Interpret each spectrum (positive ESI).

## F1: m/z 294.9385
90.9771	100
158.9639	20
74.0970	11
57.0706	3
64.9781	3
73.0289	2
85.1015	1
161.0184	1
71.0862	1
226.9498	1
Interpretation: Reads as inorganic or metal-containing ion. Eluted at 726 s.

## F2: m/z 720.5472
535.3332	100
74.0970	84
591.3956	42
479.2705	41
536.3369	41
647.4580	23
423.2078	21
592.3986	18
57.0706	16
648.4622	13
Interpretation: Tentative composition C46H75NO3P+. Eluted at 727 s.

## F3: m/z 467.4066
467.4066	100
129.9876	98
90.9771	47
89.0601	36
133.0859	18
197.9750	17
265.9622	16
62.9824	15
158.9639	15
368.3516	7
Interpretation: Low-mass fragments fit 133.0859 C6H13O3+, 89.0601 C4H9O2+. Commonly read as 133.0859 (polyethylene glycol unit), 89.0601 (polyethylene glycol unit), though other structures fit. Formula: undetermined. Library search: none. Eluted at 726 s.

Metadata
Source given for the study: environmental samples
Mass spectrometer: Q Exactive HF
Study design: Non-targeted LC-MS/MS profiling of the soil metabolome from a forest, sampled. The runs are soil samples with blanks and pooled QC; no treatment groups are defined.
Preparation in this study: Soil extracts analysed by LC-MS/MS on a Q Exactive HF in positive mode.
Setting: forest
Material: forest soil
Method: positive mode LC-MS/MS, Q Exactive HF
Title: Tuebingen Forest Soil Meta-Metabolome
Repository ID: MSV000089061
